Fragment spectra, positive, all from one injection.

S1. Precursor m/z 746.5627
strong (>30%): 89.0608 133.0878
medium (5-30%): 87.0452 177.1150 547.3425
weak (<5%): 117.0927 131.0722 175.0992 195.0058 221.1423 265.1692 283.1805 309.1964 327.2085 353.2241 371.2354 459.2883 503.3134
Ion formula probably C37H80NO13+. Observed at 782 s.

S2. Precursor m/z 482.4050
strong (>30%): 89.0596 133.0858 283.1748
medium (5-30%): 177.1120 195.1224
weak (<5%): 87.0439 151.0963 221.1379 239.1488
Likely formula C25H52O7 ([M+NH4]+, ion C25H56NO7+). Class: Organooxygen compounds. (p = 0.89). Observed at 783 s.
Possible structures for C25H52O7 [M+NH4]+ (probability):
- 27% CCCCCCCCCCCCCOCCOCCOCCOCCOCCOCCO
- 8% CCCCCCCCCCCC(C)OCCOCCOCCOCCOCCOCCO (in silico)
- 65% other
Annotated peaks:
- m/z 283.1748 C12H27O7+ loss of C13H29N
- m/z 239.1488 C10H23O6+
- m/z 195.1224 C8H19O5+

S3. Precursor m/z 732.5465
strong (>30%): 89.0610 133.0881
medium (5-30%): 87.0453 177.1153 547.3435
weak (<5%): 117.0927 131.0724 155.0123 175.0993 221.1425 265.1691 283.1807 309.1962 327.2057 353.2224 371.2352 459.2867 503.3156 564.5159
Ion formula probably C36H78NO13+. A better scan would help confirm this. Observed at 783 s.

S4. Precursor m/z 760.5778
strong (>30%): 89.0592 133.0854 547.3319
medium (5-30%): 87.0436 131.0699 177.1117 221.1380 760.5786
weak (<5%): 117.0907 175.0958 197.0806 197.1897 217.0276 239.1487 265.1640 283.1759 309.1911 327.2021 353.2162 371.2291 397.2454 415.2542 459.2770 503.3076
Likely formula C38H78O13 ([M+NH4]+, ion C38H82NO13+). Class: Organooxygen compounds. (p = 0.81). Observed at 783 s.
Possible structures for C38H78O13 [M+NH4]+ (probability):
- 36% CCCCCCCCCCCCCCOCCOCCOCCOCCOCCOCCOCCOCCOCCOCCOCCOCCO
- 3% CCCCCCCCCCCCC(C)OCCOCCOCCOCCOCCOCCOCCOCCOCCOCCOCCOCCO (in silico)
- 61% other
Annotated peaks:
- m/z 760.5786 precursor
- m/z 547.3319 C24H51O13+
- m/z 221.1380 C10H21O5+
- m/z 131.0699 C6H11O3+
- m/z 89.0592 C4H9O2+
- m/z 87.0436 C4H7O2+

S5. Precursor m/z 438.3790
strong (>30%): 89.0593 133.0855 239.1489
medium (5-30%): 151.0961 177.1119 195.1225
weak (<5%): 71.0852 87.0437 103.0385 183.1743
Likely formula C23H48O6 ([M+NH4]+, ion C23H52NO6+). Class: Organooxygen compounds. (p = 0.89). Observed at 784 s.
Possible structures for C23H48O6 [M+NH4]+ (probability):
- 20% 2-[2-[2-[2-(2-tridecoxyethoxy)ethoxy]ethoxy]ethoxy]ethanol, CCCCCCCCCCCCCOCCOCCOCCOCCOCCO
- 11% CCCCCCCCCCCC(C)OCCOCCOCCOCCOCCO (in silico)
- 69% other
Annotated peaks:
- m/z 239.1489 C10H23O6+ loss of C13H29N
- m/z 195.1225 C8H19O5+
- m/z 151.0961 C6H15O4+

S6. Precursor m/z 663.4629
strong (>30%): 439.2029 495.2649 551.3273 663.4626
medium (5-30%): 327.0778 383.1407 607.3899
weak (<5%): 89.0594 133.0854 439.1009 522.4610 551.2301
Ion formula probably C33H68NaO11+. Another ion of the same compound would help confirm this. Some main peaks are unassigned, so the spectrum may be mixed. Observed at 784 s.

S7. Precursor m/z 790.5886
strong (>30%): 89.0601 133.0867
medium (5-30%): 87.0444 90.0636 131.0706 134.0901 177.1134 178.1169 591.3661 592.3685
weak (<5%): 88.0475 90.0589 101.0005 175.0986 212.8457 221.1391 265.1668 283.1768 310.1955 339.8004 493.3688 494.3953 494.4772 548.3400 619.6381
Likely formula C39H80O14 ([M+NH4]+, ion C39H84NO14+). Class: Organooxygen compounds. A better scan would help confirm this. (p = 0.72). Observed at 784 s.
Possible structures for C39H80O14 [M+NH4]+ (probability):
- 22% CCCCCCCCCCCCCOCCOCCOCCOCCOCCOCCOCCOCCOCCOCCOCCOCCOCCO
- 3% CCCCCCCCCCCC(C)OCCOCCOCCOCCOCCOCCOCCOCCOCCOCCOCCOCCOCCO (in silico)
- 3% CC(C)CCCCCCCCCCOCCOCCOCCOCCOCCOCCOCCOCCOCCOCCOCCOCCOCCO
- 72% other
Annotated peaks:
- m/z 221.1391 C10H21O5+
- m/z 131.0706 C6H11O3+
- m/z 89.0601 C4H9O2+
- m/z 87.0444 C4H7O2+

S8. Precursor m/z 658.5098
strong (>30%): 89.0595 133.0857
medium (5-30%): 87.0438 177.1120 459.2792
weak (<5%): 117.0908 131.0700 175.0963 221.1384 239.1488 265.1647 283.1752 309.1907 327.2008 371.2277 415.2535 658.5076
Likely formula C33H68O11 ([M+NH4]+, ion C33H72NO11+). Class: Organooxygen compounds. (p = 0.78). Observed at 785 s.
Possible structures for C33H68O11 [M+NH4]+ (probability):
- 23% C13-Alcohol-10-ethoxylate, CCCCCCCCCCCCCOCCOCCOCCOCCOCCOCCOCCOCCOCCOCCO
- 20% CCCCCCCCCCCC(C)OCCOCCOCCOCCOCCOCCOCCOCCOCCOCCO
- 5% CC(C)CCCCCCCCCCOCCOCCOCCOCCOCCOCCOCCOCCOCCOCCO
- 52% other
Annotated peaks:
- m/z 658.5076 precursor
- m/z 459.2792 C20H43O11+ loss of C13H29N
- m/z 89.0595 C4H9O2+
- m/z 87.0438 C4H7O2+

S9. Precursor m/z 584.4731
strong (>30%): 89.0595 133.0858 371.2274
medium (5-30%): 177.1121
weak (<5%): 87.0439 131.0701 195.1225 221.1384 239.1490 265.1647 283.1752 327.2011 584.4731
Tentatively CCCCCCCCCCCCCCOCCOCCOCCOCCOCCOCCOCCOCCO or a related isomer (C30H62O9, [M+NH4]+). Class: Organooxygen compounds. (p = 0.60). Observed at 785 s.
Possible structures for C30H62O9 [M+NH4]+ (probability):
- 60% CCCCCCCCCCCCCCOCCOCCOCCOCCOCCOCCOCCOCCO
- 40% other
Annotated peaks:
- m/z 584.4731 precursor
- m/z 371.2274 C16H35O9+
- m/z 327.2011 C14H31O8+
- m/z 283.1752 C12H27O7+
- m/z 89.0595 C4H9O2+
- m/z 87.0439 C4H7O2+

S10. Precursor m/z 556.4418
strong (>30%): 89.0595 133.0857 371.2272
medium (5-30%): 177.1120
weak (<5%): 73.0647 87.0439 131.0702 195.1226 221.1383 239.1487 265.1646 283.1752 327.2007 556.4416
[M+NH4]+ of C28H58O9; probably Octaethylene glycol monododecyl ether, CCCCCCCCCCCCOCCOCCOCCOCCOCCOCCOCCOCCO or a near isomer. Class: Organooxygen compounds. (p = 0.75). Observed at 786 s.
Possible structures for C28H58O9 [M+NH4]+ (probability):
- 75% Octaethylene glycol monododecyl ether, CCCCCCCCCCCCOCCOCCOCCOCCOCCOCCOCCOCCO
- 25% other
Annotated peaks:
- m/z 556.4416 precursor
- m/z 371.2272 C16H35O9+ loss of C12H27N
- m/z 283.1752 C12H27O7+
- m/z 89.0595 C4H9O2+
- m/z 87.0439 C4H7O2+

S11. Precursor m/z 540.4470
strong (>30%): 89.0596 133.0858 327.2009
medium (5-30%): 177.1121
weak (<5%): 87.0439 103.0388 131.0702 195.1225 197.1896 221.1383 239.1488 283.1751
Tentatively CCCCCCCCCCCCCCOCCOCCOCCOCCOCCOCCOCCO or a related isomer (C28H58O8, [M+NH4]+). Class: Organooxygen compounds. (p = 0.61). Observed at 786 s.
Possible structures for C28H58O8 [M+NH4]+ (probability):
- 61% CCCCCCCCCCCCCCOCCOCCOCCOCCOCCOCCOCCO
- 39% other
Annotated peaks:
- m/z 327.2009 C14H31O8+
- m/z 283.1751 C12H27O7+
- m/z 239.1488 C10H23O6+

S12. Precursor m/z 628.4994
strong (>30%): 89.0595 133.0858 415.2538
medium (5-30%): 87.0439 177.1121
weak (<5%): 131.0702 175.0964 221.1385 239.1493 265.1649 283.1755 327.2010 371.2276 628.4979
Tentatively CCCCCCCCCCCCCCOCCOCCOCCOCCOCCOCCOCCOCCOCCO or a related isomer (C32H66O10, [M+NH4]+). Class: Organooxygen compounds. (p = 0.66). Observed at 786 s.
Possible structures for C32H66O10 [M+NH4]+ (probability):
- 66% CCCCCCCCCCCCCCOCCOCCOCCOCCOCCOCCOCCOCCOCCO
- 34% other
Annotated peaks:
- m/z 628.4979 precursor
- m/z 415.2538 C18H39O10+
- m/z 89.0595 C4H9O2+
- m/z 87.0439 C4H7O2+

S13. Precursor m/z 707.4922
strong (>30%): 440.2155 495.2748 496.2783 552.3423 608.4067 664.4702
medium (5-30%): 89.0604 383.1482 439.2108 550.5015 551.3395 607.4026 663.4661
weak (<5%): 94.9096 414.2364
Ion formula probably C35H72NaO12+. Another ion of the same compound would help confirm this. Observed at 786 s.

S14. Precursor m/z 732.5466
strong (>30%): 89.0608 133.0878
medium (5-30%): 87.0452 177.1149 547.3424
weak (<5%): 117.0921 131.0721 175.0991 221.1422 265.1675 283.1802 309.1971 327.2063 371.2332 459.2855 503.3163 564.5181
Ion formula probably C36H78NO13+. A better scan would help confirm this. Observed at 787 s.

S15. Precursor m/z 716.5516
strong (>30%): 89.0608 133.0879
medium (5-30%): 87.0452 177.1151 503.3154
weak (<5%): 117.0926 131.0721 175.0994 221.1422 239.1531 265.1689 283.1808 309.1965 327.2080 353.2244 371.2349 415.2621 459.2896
Ion formula probably C36H78NO12+. A better scan would help confirm this. Observed at 787 s.

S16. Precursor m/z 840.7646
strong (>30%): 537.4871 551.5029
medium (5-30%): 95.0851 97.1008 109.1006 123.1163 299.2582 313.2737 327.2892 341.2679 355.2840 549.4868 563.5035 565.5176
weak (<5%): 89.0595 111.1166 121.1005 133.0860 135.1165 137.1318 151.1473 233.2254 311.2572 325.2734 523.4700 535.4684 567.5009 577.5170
Ion formula probably C51H102NO7+. Observed at 788 s.
Annotated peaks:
- m/z 565.5176 C36H69O4+
- m/z 551.5029 C35H67O4+
- m/z 537.4871 C34H65O4+
- m/z 523.4700 C33H63O4+
- m/z 355.2840 C21H39O4+
- m/z 341.2679 C20H37O4+
- m/z 327.2892 C20H39O3+
- m/z 313.2737 C19H37O3+
- m/z 299.2582 C18H35O3+
- m/z 137.1318 C10H17+
- m/z 123.1163 C9H15+
- m/z 109.1006 C8H13+
- m/z 97.1008 C7H13+
- m/z 95.0851 C7H11+

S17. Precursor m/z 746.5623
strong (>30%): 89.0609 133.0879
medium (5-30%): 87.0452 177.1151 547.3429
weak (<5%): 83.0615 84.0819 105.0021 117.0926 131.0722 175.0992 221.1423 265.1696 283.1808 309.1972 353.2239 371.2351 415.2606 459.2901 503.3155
Ion formula probably C37H80NO13+. Observed at 788 s.

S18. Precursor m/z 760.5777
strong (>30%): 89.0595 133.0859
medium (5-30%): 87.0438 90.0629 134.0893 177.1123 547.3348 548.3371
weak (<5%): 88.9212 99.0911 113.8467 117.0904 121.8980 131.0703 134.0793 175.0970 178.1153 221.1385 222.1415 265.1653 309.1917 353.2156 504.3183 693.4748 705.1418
Likely formula C38H78O13 ([M+NH4]+, ion C38H82NO13+). Class: Organooxygen compounds. (p = 0.87). Observed at 788 s.
Possible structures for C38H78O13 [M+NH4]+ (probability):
- 52% CCCCCCCCCCCCCCOCCOCCOCCOCCOCCOCCOCCOCCOCCOCCOCCOCCO
- 48% other
Annotated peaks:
- m/z 221.1385 C10H21O5+
- m/z 89.0595 C4H9O2+
- m/z 87.0438 C4H7O2+

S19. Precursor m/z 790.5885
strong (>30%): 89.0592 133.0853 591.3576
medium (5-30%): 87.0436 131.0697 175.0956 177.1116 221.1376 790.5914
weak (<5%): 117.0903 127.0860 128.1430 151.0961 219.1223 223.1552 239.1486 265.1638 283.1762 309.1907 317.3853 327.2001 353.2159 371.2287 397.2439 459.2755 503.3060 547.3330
Likely formula C39H80O14 ([M+NH4]+, ion C39H84NO14+). Class: Organooxygen compounds. (p = 0.77). Observed at 789 s.
Possible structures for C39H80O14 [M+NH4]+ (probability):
- 30% CCCCCCCCCCCCCOCCOCCOCCOCCOCCOCCOCCOCCOCCOCCOCCOCCOCCO
- 4% CCCCCCCCCCCC(C)OCCOCCOCCOCCOCCOCCOCCOCCOCCOCCOCCOCCOCCO (in silico)
- 4% CC(C)CCCCCCCCCCOCCOCCOCCOCCOCCOCCOCCOCCOCCOCCOCCOCCOCCO
- 62% other
Annotated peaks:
- m/z 790.5914 precursor
- m/z 591.3576 C26H55O14+ loss of C13H29N
- m/z 221.1376 C10H21O5+
- m/z 175.0956 C8H15O4+
- m/z 131.0697 C6H11O3+
- m/z 89.0592 C4H9O2+
- m/z 87.0436 C4H7O2+

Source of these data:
MS platform: Orbitrap ID-X
Study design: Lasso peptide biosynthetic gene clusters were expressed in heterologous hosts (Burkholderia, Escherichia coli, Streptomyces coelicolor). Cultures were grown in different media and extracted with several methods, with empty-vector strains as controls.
This injection: method: Orbitrap ID-X LC-MS/MS; run type: blank
Title: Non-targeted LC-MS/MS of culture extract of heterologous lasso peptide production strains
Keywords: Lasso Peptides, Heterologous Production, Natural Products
